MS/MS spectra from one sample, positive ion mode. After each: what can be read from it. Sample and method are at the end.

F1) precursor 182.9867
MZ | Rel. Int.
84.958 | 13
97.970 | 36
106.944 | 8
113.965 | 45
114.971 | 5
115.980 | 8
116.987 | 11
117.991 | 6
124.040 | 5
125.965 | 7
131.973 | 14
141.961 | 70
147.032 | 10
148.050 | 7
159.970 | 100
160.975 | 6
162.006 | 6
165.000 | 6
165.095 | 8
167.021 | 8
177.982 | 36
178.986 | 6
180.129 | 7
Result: Reads as inorganic or metal-containing ion. Confidence 0.80. Retention time: 1.4 min.

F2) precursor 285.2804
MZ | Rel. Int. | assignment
83.085 | 5 | C6H11+
85.099 | 4 | 
89.065 | 6 | 
109.099 | 7 | 
110.038 | 6 | 
135.118 | 4 | C10H15+
137.134 | 5 | C10H17+
141.105 | 4 | 
148.027 | 6 | 
152.058 | 43 | 
153.043 | 17 | 
164.986 | 11 | 
172.096 | 6 | 
172.137 | 5 | 
188.987 | 5 | 
204.021 | 6 | 
220.218 | 13 | 
245.016 | 5 | 
250.958 | 5 | 
257.250 | 100 | C16H33O2+ (loss of C2H4)
258.253 | 12 | 
266.253 | 4 | 
268.136 | 7 | 
275.265 | 15 | 
283.273 | 4 | 
285.283 | 75 | precursor
Result: C18H37O2+; most likely C18H36O2 as [M+H]+. No structure assigned. Class: Fatty Acyls. Confidence 0.85. Retention time: 1.1 min.
Ranked candidates for C18H36O2 [M+H]+: ethyl hexadecanoate, CCCCCCCCCCCCCCCC(=O)OCC, p=0.26; stearic acid, CCCCCCCCCCCCCCCCCC(=O)O, p=0.11; something else, p=0.63

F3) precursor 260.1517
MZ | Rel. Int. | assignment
86.097 | 14 | C5H12N+
119.022 | 14 | 
126.094 | 14 | C7H12NO+
128.073 | 12 | C6H10NO2+
129.076 | 15 | 
140.071 | 36 | C7H10NO2+
148.065 | 12 | 
150.021 | 12 | 
155.971 | 10 | 
176.986 | 7 | 
178.954 | 14 | 
184.975 | 8 | 
197.134 | 8 | 
200.063 | 12 | 
202.976 | 5 | 
213.122 | 6 | 
214.146 | 100 | C11H20NO3+ (loss of CH2O2)
215.150 | 19 | 
216.111 | 13 | 
226.061 | 12 | 
236.963 | 17 | 
237.064 | 8 | 
240.984 | 8 | 
241.092 | 12 | 
243.151 | 16 | 
247.026 | 14 | 
260.148 | 32 | precursor
Result: C12H22NO5+; most likely C12H21NO5 as [M+H]+. No structure assigned. Confidence 0.73. Retention time: 1.4 min.

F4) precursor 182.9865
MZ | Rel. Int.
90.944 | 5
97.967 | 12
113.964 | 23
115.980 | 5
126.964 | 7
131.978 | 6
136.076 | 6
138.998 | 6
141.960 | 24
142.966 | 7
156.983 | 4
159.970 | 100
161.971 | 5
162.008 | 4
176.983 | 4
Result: Reads as inorganic or metal-containing ion. Confidence 0.80. Retention time: 1.2 min.

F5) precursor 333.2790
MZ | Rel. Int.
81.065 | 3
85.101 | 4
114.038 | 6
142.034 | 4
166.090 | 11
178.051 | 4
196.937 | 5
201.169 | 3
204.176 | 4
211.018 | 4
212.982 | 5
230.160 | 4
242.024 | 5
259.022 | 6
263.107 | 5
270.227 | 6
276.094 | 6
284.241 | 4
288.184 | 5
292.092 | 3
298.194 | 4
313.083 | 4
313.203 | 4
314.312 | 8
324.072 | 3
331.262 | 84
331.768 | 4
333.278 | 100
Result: Composition C20H38NaO2+; not identified further. This ion alone may not settle the call. Retention time: 1.3 min.

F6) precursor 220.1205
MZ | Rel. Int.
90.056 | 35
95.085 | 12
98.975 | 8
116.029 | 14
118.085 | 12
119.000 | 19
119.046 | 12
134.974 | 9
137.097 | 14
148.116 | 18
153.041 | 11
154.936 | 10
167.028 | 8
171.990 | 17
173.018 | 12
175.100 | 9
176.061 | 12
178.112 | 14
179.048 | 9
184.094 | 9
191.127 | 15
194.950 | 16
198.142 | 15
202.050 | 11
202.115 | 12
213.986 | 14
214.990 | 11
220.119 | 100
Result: Composition C9H18NO5+; not identified further. A better scan would help confirm this. Some main peaks are unassigned, so the spectrum may be mixed. Retention time: 1.4 min.

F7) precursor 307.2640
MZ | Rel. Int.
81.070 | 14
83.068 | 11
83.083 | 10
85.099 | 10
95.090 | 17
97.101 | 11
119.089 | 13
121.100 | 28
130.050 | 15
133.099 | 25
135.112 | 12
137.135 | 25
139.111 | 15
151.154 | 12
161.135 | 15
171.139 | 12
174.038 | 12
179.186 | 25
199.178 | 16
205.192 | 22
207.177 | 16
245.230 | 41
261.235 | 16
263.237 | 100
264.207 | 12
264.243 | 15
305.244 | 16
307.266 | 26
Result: Composition C18H36NaO2+; not identified further. This ion alone may not settle the call. Retention time: 1.1 min.

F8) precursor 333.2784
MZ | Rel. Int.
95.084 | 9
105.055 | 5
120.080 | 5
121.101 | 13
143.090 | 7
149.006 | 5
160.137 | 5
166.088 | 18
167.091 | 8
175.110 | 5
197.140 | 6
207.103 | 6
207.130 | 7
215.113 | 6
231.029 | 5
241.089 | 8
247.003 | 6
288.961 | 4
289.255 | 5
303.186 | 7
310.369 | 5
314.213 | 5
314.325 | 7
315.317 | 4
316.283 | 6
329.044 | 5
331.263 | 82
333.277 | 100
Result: Composition C20H38NaO2+; not identified further. This ion alone may not settle the call. Retention time: 1.3 min.

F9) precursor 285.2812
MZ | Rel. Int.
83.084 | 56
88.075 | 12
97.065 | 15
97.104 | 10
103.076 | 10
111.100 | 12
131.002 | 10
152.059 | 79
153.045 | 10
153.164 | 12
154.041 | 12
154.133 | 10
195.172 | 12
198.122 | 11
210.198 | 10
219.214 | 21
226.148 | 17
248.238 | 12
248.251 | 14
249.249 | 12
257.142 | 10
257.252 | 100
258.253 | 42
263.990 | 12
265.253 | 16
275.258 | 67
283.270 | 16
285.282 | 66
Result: Composition C18H37O2+; not identified further. A better scan would help confirm this. Retention time: 1.0 min.

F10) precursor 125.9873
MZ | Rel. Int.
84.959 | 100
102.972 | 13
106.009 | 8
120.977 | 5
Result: Reads as calcium adduct ion (CaC3H4NO2+). Confidence 0.65. Retention time: 1.3 min.

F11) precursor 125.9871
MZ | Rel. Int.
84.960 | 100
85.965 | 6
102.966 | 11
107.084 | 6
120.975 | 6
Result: Reads as inorganic or metal-containing ion. Confidence 0.80. Retention time: 1.3 min.

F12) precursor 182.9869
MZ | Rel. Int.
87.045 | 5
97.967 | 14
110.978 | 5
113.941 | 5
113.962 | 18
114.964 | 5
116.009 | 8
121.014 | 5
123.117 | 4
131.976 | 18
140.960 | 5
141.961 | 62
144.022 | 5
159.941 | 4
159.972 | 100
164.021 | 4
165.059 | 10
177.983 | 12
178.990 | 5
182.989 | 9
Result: Reads as inorganic or metal-containing ion. Confidence 0.80. Retention time: 1.5 min.

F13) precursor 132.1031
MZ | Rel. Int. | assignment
84.958 | 28 | 
86.096 | 100 | C5H12N+ (loss of CH2O2)
90.056 | 14 | C3H8NO2+ (loss of C3H6)
90.978 | 8 | 
98.978 | 11 | 
104.057 | 12 | 
113.963 | 7 | 
132.104 | 82 | precursor
Result: [M+H]+ of C6H13NO2; a weak lead is Leucine, CC(C)CC(N)C(=O)O or something close to it. Confidence 0.57. Retention time: 1.4 min.
Ranked candidates for C6H13NO2 [M+H]+: Leucine, CC(C)CC(N)C(=O)O, p=0.57; Isoleucine, CCC(C)C(N)C(=O)O, p=0.07; something else, p=0.36

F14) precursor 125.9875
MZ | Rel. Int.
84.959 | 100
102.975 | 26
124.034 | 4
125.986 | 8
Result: Reads as calcium adduct ion (CaC3H4NO2+). Confidence 0.65. Retention time: 1.3 min.

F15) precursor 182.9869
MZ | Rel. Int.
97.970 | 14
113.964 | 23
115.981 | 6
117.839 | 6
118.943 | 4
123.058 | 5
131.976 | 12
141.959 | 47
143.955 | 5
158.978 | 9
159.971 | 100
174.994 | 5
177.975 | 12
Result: Reads as inorganic or metal-containing ion. Confidence 0.80. Retention time: 1.4 min.

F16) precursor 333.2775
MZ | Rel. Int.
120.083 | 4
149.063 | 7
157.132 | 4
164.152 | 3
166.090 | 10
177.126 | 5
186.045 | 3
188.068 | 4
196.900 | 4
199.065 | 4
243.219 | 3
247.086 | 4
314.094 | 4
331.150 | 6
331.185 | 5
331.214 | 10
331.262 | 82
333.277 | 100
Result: Composition C20H38NaO2+; not identified further. This ion alone may not settle the call. Retention time: 1.3 min.

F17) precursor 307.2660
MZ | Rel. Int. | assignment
81.070 | 35 | C6H9+
83.046 | 10 | 
95.084 | 42 | 
97.102 | 31 | C7H13+
109.052 | 10 | 
121.102 | 16 | C9H13+
123.117 | 17 | C9H15+
125.102 | 9 | 
130.055 | 15 | 
135.118 | 23 | C10H15+
156.079 | 11 | 
169.075 | 11 | 
175.148 | 16 | C13H19+
193.161 | 11 | C13H21O+
204.095 | 10 | 
208.139 | 10 | 
217.099 | 12 | 
221.192 | 14 | C15H25O+ (loss of C5H10O)
243.221 | 10 | 
245.228 | 67 | C18H29+ (loss of C2H6O2)
249.032 | 10 | 
254.974 | 12 | 
257.135 | 9 | 
263.241 | 100 | C18H31O+ (loss of C2H4O)
265.256 | 9 | C18H33O+ (loss of C2H2O)
286.087 | 13 | 
305.249 | 19 | 
307.264 | 19 | precursor
Result: Ion formula probably C20H35O2+. Confidence 0.79. Retention time: 1.1 min.

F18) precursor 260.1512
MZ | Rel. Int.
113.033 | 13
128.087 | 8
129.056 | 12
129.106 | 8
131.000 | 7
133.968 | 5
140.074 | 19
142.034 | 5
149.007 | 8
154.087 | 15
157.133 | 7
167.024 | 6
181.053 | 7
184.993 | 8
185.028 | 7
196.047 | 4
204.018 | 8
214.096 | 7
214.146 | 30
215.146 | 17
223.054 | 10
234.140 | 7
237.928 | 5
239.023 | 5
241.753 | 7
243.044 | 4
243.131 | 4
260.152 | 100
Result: Ion formula probably C12H22NO5+. Retention time: 1.5 min.

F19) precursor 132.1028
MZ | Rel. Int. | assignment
84.960 | 6 | 
86.097 | 100 | C5H12N+ (loss of CH2O2)
93.018 | 11 | 
98.972 | 5 | 
103.052 | 14 | 
115.067 | 7 | 
122.022 | 6 | 
124.924 | 8 | 
132.103 | 68 | precursor
Result: [M+H]+ of C6H13NO2; a weak lead is Leucine, CC(C)CC(N)C(=O)O or something close to it. Confidence 0.59. Retention time: 1.4 min.
Ranked candidates for C6H13NO2 [M+H]+: Leucine, CC(C)CC(N)C(=O)O, p=0.59; Isoleucine, CCC(C)C(N)C(=O)O, p=0.05; something else, p=0.36

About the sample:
Species: Mus musculus
MS platform: maXis
Preparation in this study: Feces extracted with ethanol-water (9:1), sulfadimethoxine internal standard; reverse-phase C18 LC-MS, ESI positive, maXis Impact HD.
Time: 6 months
Treatment: high-fat diet
Strain: C57Bl/6
Material: feces
Extract: ethanol-water (9:1)
Antibiotics: none
Genotype: Cd8a knockout
Method: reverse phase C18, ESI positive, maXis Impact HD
Health: obese, CD8KO
Project: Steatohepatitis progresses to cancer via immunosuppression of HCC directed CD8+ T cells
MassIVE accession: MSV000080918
